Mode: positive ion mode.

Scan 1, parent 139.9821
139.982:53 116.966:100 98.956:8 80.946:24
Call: Reads as inorganic or metal-containing ion. RT = 9.9 min

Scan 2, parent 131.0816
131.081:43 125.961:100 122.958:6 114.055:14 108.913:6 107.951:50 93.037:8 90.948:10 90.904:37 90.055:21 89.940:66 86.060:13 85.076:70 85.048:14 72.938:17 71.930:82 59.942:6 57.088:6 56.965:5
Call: C5H11N2O2+; most likely C5H10N2O2 as [M+H]+. No structure assigned. Much of the strong signal is not assigned to this ion. RT = 9.7 min

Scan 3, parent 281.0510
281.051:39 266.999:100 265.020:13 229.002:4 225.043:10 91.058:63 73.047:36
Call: Reads as siloxane background ion. RT = 9.9 min

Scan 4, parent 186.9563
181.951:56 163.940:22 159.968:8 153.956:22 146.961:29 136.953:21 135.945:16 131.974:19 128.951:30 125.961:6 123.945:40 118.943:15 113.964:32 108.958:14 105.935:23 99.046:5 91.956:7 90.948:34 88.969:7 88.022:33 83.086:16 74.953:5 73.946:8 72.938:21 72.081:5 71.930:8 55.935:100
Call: Reads as inorganic or metal-containing ion. RT = 9.6 min

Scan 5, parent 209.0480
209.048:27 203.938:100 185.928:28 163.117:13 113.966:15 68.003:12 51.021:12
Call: Reads as inorganic or metal-containing ion. A better scan would help confirm this. RT = 10.0 min

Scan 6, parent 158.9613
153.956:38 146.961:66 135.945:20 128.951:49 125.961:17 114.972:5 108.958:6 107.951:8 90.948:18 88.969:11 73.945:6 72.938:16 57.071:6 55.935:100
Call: Reads as inorganic or metal-containing ion. RT = 9.6 min

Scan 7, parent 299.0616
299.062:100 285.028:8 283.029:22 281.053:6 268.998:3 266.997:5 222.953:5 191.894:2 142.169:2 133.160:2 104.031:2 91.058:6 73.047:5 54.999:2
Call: Reads as metal adduct ion. RT = 9.7 min

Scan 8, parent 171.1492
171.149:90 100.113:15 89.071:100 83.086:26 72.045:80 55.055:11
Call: C9H19N2O+; most likely C9H18N2O as [M+H]+. No structure assigned. RT = 9.9 min.
Candidates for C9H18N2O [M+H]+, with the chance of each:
- 3-Cyclohexyl-1,1-dimethylurea, CN(C)C(=O)NC1CCCCC1 28%
- other 72%
Peak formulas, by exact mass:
- 55.055: C4H7+
- 72.045: C3H6NO+ loss of C6H13N
- 83.086: C6H11+ loss of C3H8N2O
- 89.071: C3H9N2O+ loss of C6H10
- 100.113: C6H14N+ loss of C3H5NO
- 171.149: C9H19N2O+ (precursor)

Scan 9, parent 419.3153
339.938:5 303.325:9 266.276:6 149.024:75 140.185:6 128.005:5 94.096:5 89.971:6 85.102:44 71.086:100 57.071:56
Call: C26H43O4+; most likely C26H42O4 as [M+H]+. No structure assigned. RT = 9.7 min.
Candidates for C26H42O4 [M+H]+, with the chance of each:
- Diisononyl phthalate, CC(C)CCCCCCOC(=O)c1ccccc1C(=O)OCCCCCCC(C)C 30%
- Bis(3,5,5-trimethylhexyl) phthalate, CC(CCOC(=O)c1ccccc1C(=O)OCCC(C)CC(C)(C)C)CC(C)(C)C 5%
- bis(2,4-dimethylheptyl) benzene-1,2-dicarboxylate, CCCC(C)CC(C)COC(=O)c1ccccc1C(=O)OCC(C)CC(C)CCC 3%
- other 62%
Peak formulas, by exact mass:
- 57.071: C4H9+
- 71.086: C5H11+
- 85.102: C6H13+
- 149.024: C8H5O3+

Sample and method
Listed for the study as a whole: Botrytis cinerea, Bacillus subtilis
MS platform: Q Exactive HF
Sample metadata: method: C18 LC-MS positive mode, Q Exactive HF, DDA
Title: Botrytis-Bacillus - Interaction
